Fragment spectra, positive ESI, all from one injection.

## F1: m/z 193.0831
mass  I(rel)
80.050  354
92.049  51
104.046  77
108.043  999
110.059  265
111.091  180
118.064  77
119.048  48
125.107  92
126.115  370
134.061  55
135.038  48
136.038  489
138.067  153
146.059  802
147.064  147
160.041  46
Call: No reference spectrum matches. Candidate ion formulas, none certain: C7H9N6O+ 0.20. Low-mass fragments fit 111.091 C6H11N2+. Elutes at 1.4 min.

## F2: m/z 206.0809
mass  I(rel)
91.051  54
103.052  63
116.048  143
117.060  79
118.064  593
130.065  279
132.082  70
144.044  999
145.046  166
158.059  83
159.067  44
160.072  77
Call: Tentatively 1-(3-indolyl)-2R,3-dihydroxypropan-1-one, O=C(c1c[nH]c2ccccc12)C(O)CO (C11H11NO3, [M+H]+). Likely class: Indoles and derivatives. Elutes at 2.5 min.
Fragment ions: 103.052 = C8H7+ loss of C3H5NO3 | 116.048 = C8H6N+ loss of C3H6O3 | 118.064 = C8H8N+ loss of C3H4O3 | 130.065 = C9H8N+ loss of C2H4O3 | 144.044 = C9H6NO+ loss of C2H6O2 | 158.059 = C10H8NO+ loss of CH4O2
Candidates for C11H11NO3 [M+H]+, with the chance of each: 1-(3-indolyl)-2R,3-dihydroxypropan-1-one, O=C(c1c[nH]c2ccccc12)C(O)CO: 65% | none of these: 35%

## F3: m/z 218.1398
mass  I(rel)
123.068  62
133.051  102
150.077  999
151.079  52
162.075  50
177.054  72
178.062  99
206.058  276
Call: Tentative composition C11H16N5+. A better scan would help confirm this. Elutes at 2.6 min.
Fragment ions: 133.051 = C6H5N4+ loss of C5H11N | 150.077 = C6H8N5+ loss of C5H8
Candidates for C11H15N5 [M+H]+, with the chance of each: N6-Cyclopentyl-9-methyladenine, Cn1cnc2c(NC3CCCC3)ncnc21: 19% | none of these: 81%

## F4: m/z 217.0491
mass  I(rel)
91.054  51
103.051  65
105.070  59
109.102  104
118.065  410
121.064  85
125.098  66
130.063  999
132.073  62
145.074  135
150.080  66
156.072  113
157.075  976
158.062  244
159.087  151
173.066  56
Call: Tentative composition C12H9O4+. This ion alone may not settle the call. Much of the strong signal is not assigned to this ion. Elutes at 2.8 min.

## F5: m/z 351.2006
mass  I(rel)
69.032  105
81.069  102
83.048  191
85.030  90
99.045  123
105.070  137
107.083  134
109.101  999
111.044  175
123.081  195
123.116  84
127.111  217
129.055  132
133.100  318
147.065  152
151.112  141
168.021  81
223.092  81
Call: C16H31O8+; most likely C16H30O8 as [M+H]+. No structure assigned. Elutes at 2.9 min.
Fragment ions: 69.032 = C4H5O+ | 81.069 = C6H9+ | 83.048 = C5H7O+ | 105.070 = C8H9+ | 109.101 = C8H13+ | 111.044 = C6H7O2+ | 123.116 = C9H15+ | 127.111 = C8H15O+ | 129.055 = C6H9O3+ | 133.100 = C10H13+ | 147.065 = C6H11O4+ | 151.112 = C10H15O+

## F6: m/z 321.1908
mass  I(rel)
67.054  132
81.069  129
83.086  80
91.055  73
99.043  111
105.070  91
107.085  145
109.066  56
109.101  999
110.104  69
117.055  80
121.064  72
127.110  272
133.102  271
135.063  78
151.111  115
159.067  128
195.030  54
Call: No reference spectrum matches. Candidate ion formulas, none certain: C15H29O7+ 0.65; C16H25N4O3+ 0.12. The first would be C15H28O7 as [M+H]+. Assuming C15H29O7+: fragments: 151.111 C10H15O+, 135.063 C5H11O4+, 133.102 C10H13+, 127.110 C8H15O+, 121.064 C8H9O+, 117.055 C5H9O3+, 109.101 C8H13+, 109.066 C7H9O+, 107.085 C8H11+, 105.070 C8H9+, 99.043 C5H7O2+, 91.055 C7H7+, 83.086 C6H11+, 81.069 C6H9+, 67.054 C5H7+. Elutes at 3.0 min.

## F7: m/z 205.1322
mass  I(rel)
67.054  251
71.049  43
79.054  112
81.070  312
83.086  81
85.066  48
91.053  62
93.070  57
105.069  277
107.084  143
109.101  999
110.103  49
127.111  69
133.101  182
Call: Tentative composition C10H18N2NaO+. This ion alone may not settle the call. Elutes at 3.2 min.
Fragment ions: 67.054 = C5H7+ loss of C5H11N2NaO | 71.049 = C4H7O+ loss of C6H11N2Na | 79.054 = C6H7+ loss of C4H11N2NaO | 81.070 = C6H9+ loss of C4H9N2NaO | 83.086 = C6H11+ loss of C4H7N2NaO | 85.066 = C5H9O+ loss of C5H9N2Na | 93.070 = C7H9+ loss of C3H9N2NaO | 105.069 = C8H9+ loss of C2H9N2NaO | 109.101 = C8H13+ loss of C2H5N2NaO | 127.111 = C8H15O+ loss of C2H3N2Na | 133.101 = C10H13+ loss of H5N2NaO

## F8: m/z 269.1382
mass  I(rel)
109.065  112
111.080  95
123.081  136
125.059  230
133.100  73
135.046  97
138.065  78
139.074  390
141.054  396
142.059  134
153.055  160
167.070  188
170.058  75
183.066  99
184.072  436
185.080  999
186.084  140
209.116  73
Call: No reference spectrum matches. Candidate ion formulas, none certain: C14H21O5+ 0.67. Assuming C14H21O5+: fragments: 209.116 C12H17O3+, 185.080 C9H13O4+, 183.066 C9H11O4+, 167.070 C9H11O3+, 153.055 C8H9O3+, 141.054 C7H9O3+, 139.074 C8H11O2+, 133.100 C10H13+, 125.059 C7H9O2+, 111.080 C7H11O+, 109.065 C7H9O+. Elutes at 3.3 min.

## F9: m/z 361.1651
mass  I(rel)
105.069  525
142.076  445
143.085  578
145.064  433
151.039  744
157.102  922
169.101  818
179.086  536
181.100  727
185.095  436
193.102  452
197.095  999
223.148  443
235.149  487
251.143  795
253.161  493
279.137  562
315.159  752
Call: C20H25O6+; most likely C20H24O6 as [M+H]+. No structure assigned. Elutes at 3.3 min.
Fragment ions: 105.069 = C8H9+ | 143.085 = C11H11+ | 145.064 = C10H9O+ | 151.039 = C8H7O3+ | 157.102 = C12H13+ | 169.101 = C13H13+ loss of C7H12O6 | 179.086 = C14H11+ loss of C6H14O6 | 181.100 = C14H13+ loss of C6H12O6 | 185.095 = C13H13O+ loss of C7H12O5 | 197.095 = C14H13O+ loss of C6H12O5 | 223.148 = C17H19+ loss of C3H6O6 | 235.149 = C18H19+ loss of C2H6O6 | 251.143 = C18H19O+ loss of C2H6O5 | 279.137 = C19H19O2+ loss of CH6O4 | 315.159 = C19H23O4+ loss of CH2O2

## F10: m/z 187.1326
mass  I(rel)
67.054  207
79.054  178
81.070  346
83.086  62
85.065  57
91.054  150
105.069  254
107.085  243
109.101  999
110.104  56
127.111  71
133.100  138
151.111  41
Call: C10H19O3+; most likely C10H18O3 as [M+H]+. No structure assigned. Elutes at 3.5 min.
Fragment ions: 67.054 = C5H7+ loss of C5H12O3 | 79.054 = C6H7+ loss of C4H12O3 | 81.070 = C6H9+ loss of C4H10O3 | 83.086 = C6H11+ loss of C4H8O3 | 85.065 = C5H9O+ loss of C5H10O2 | 91.054 = C7H7+ loss of C3H12O3 | 105.069 = C8H9+ loss of C2H10O3 | 107.085 = C8H11+ loss of C2H8O3 | 109.101 = C8H13+ loss of C2H6O3 | 127.111 = C8H15O+ loss of C2H4O2 | 133.100 = C10H13+ loss of 3 H2O | 151.111 = C10H15O+ loss of 2 H2O

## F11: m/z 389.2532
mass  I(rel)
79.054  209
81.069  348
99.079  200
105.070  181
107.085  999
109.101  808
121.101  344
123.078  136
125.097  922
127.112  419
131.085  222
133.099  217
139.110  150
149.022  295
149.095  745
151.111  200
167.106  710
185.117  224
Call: C20H37O7+; most likely C20H36O7 as [M+H]+. No structure assigned. Elutes at 3.6 min.
Fragment ions: 79.054 = C6H7+ | 81.069 = C6H9+ | 99.079 = C6H11O+ | 105.070 = C8H9+ | 107.085 = C8H11+ | 109.101 = C8H13+ | 121.101 = C9H13+ | 125.097 = C8H13O+ | 127.112 = C8H15O+ | 131.085 = C10H11+ | 133.099 = C10H13+ | 139.110 = C9H15O+ | 149.022 = C8H5O3+ | 149.095 = C10H13O+ | 151.111 = C10H15O+ | 167.106 = C10H15O2+ | 185.117 = C10H17O3+

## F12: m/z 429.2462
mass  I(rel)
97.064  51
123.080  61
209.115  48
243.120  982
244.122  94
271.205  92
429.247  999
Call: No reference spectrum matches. Candidate ion formulas, none certain: C22H37O8+ 0.53. Assuming C22H37O8+: peaks explained: 271.205 C19H27O+, 243.120 C12H19O5+, 209.115 C12H17O3+, 97.064 C6H9O+. Elutes at 3.8 min.

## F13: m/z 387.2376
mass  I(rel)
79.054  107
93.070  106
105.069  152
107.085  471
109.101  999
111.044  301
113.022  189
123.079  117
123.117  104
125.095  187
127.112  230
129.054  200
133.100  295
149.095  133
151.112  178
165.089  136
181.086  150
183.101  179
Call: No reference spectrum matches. Candidate ion formulas, none certain: C20H35O7+ 0.60. The first would be C20H34O7 as [M+H]+. Assuming C20H35O7+: main product ions: 183.101 C10H15O3+, 181.086 C10H13O3+, 165.089 C10H13O2+, 151.112 C10H15O+, 149.095 C10H13O+, 133.100 C10H13+, 129.054 C6H9O3+, 127.112 C8H15O+, 125.095 C8H13O+, 123.117 C9H15+, 113.022 C5H5O3+, 111.044 C6H7O2+, 109.101 C8H13+, 107.085 C8H11+, 105.069 C8H9+, 93.070 C7H9+, 79.054 C6H7+. Elutes at 3.9 min.

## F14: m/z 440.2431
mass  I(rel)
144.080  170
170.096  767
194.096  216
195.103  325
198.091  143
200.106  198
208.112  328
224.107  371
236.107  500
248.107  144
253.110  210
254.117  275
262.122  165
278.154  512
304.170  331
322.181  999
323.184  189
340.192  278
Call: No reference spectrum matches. Candidate ion formulas, none certain: C26H34NO5+ 0.54. Assuming C26H34NO5+: assigned ions: 340.192 C21H26NO3+, 322.181 C21H24NO2+, 304.170 C21H22NO+, 278.154 C19H20NO+, 262.122 C18H16NO+, 254.117 C16H16NO2+, 248.107 C17H14NO+, 236.107 C16H14NO+, 224.107 C15H14NO+, 208.112 C15H14N+, 200.106 C13H14NO+, 198.091 C13H12NO+, 194.096 C14H12N+, 170.096 C12H12N+, 144.080 C10H10N+. Elutes at 3.9 min.

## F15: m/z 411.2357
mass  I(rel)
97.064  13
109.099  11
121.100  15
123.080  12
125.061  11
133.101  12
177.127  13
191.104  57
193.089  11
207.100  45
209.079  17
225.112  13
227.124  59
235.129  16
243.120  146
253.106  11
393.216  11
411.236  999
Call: Tentative composition C22H35O7+. This ion alone may not settle the call. Elutes at 4.1 min.
Fragment ions: 97.064 = C6H9O+ | 109.099 = C8H13+ | 121.100 = C9H13+ | 133.101 = C10H13+ | 177.127 = C12H17O+ | 191.104 = C12H15O2+ | 207.100 = C12H15O3+ | 209.079 = C11H13O4+ | 225.112 = C12H17O4+ loss of C10H18O3 | 243.120 = C12H19O5+ loss of C10H16O2 | 253.106 = C13H17O5+ loss of C9H18O2 | 411.236 = precursor

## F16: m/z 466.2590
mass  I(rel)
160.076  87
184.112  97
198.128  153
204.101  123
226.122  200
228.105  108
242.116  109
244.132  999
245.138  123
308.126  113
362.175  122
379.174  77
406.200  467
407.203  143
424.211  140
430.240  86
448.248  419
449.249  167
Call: Tentative composition C28H36NO5+. Elutes at 4.1 min.
Fragment ions: 160.076 = C10H10NO+ | 184.112 = C13H14N+ | 198.128 = C14H16N+ | 204.101 = C12H14NO2+ | 226.122 = C15H16NO+ | 242.116 = C15H16NO2+ | 244.132 = C15H18NO2+ | 308.126 = C19H18NO3+ loss of C9H18O2 | 362.175 = C23H24NO3+ loss of C5H12O2 | 406.200 = C25H28NO4+ loss of C3H8O | 424.211 = C25H30NO5+ loss of C3H6 | 430.240 = C28H32NO3+ loss of 2 H2O | 448.248 = C28H34NO4+ loss of H2O

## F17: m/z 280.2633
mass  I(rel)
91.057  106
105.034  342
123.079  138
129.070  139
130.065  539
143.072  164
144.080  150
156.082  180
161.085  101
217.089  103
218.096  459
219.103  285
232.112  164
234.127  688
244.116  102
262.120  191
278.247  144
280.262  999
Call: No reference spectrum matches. No formula scored well. Elutes at 4.1 min.

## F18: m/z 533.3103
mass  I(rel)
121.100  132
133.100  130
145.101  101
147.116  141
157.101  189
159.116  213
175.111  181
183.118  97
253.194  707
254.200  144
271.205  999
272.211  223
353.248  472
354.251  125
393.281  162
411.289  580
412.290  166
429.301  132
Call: Tentative composition C30H45O8+. Elutes at 4.2 min.
Fragment ions: 121.100 = C9H13+ | 133.100 = C10H13+ | 145.101 = C11H13+ | 147.116 = C11H15+ | 157.101 = C12H13+ | 159.116 = C12H15+ | 175.111 = C12H15O+ | 183.118 = C14H15+ | 253.194 = C19H25+ | 271.205 = C19H27O+ | 353.248 = C24H33O2+ loss of C6H12O6 | 411.289 = C27H39O3+ loss of C3H6O5 | 429.301 = C27H41O4+ loss of C3H4O4

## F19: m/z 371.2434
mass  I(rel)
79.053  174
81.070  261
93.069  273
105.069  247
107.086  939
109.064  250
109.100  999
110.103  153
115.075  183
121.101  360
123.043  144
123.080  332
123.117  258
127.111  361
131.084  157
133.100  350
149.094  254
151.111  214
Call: Tentative composition C20H35O6+. Elutes at 4.2 min.
Fragment ions: 79.053 = C6H7+ | 81.070 = C6H9+ | 93.069 = C7H9+ | 105.069 = C8H9+ | 107.086 = C8H11+ | 109.064 = C7H9O+ | 109.100 = C8H13+ | 115.075 = C6H11O2+ | 121.101 = C9H13+ | 123.117 = C9H15+ | 127.111 = C8H15O+ | 131.084 = C10H11+ | 133.100 = C10H13+ | 149.094 = C10H13O+ | 151.111 = C10H15O+

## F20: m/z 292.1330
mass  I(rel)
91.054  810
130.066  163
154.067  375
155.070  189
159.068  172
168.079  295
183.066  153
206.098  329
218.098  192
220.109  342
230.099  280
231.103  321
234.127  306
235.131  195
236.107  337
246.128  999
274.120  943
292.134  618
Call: C19H18NO2+; most likely C19H17NO2 as [M+H]+. No structure assigned. Elutes at 4.2 min.
Fragment ions: 91.054 = C7H7+ | 168.079 = C12H10N+ loss of C7H8O2 | 206.098 = C15H12N+ loss of C4H6O2 | 220.109 = C16H14N+ loss of C3H4O2 | 234.127 = C17H16N+ loss of C2H2O2 | 236.107 = C16H14NO+ loss of C3H4O | 246.128 = C18H16N+ loss of CH2O2 | 274.120 = C19H16NO+ loss of H2O | 292.134 = precursor

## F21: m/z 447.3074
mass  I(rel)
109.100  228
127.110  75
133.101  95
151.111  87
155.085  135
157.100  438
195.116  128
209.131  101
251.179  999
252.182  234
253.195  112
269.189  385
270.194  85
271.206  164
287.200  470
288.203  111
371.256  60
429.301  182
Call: C27H43O5+; most likely C27H42O5 as [M+H]+. No structure assigned. Likely class: Steroids and steroid derivatives. Elutes at 4.2 min.
Fragment ions: 109.100 = C8H13+ | 127.110 = C8H15O+ | 133.101 = C10H13+ | 151.111 = C10H15O+ | 155.085 = C12H11+ | 157.100 = C12H13+ | 195.116 = C15H15+ | 209.131 = C16H17+ | 253.195 = C19H25+ loss of C8H18O5 | 269.189 = C19H25O+ loss of C8H18O4 | 271.206 = C19H27O+ loss of C8H16O4 | 287.200 = C19H27O2+ loss of C8H16O3 | 371.256 = C24H35O3+ loss of C3H8O2 | 429.301 = C27H41O4+ loss of H2O

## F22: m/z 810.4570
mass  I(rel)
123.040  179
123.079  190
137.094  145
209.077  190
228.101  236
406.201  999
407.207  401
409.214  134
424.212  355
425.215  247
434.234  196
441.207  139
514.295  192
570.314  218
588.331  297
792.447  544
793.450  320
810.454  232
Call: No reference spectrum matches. No formula scored well. Losses from the precursor: H2O to 792.447. Elutes at 4.3 min.

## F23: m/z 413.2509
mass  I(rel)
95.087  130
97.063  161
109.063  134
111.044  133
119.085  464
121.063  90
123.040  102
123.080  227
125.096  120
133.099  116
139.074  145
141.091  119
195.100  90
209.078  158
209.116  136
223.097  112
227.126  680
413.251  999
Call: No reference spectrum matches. Candidate ion formulas, none certain: C20H38NaO7+ 0.14. Elutes at 4.4 min.

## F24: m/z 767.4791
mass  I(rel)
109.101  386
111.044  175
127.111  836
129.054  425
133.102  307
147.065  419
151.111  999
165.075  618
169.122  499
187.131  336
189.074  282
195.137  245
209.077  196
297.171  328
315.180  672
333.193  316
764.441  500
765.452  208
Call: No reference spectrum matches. No formula scored well. Elutes at 4.6 min.

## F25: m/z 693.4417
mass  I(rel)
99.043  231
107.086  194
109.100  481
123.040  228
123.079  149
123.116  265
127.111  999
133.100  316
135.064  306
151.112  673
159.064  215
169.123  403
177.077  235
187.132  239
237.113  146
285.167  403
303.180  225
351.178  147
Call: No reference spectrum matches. No formula scored well. Low-mass fragments fit 169.123 C10H17O2+, 107.086 C8H11+. Elutes at 4.7 min.

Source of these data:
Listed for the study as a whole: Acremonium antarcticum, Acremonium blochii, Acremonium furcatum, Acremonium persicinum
Acquired on: impact HD
Study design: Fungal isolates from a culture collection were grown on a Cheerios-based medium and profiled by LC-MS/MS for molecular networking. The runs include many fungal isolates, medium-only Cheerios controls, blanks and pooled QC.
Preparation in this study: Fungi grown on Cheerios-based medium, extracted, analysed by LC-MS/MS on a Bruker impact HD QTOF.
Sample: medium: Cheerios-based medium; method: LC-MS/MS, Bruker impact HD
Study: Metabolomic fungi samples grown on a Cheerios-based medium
Tags: Metabolomic, fungi, Microbes, Cheerios
MassIVE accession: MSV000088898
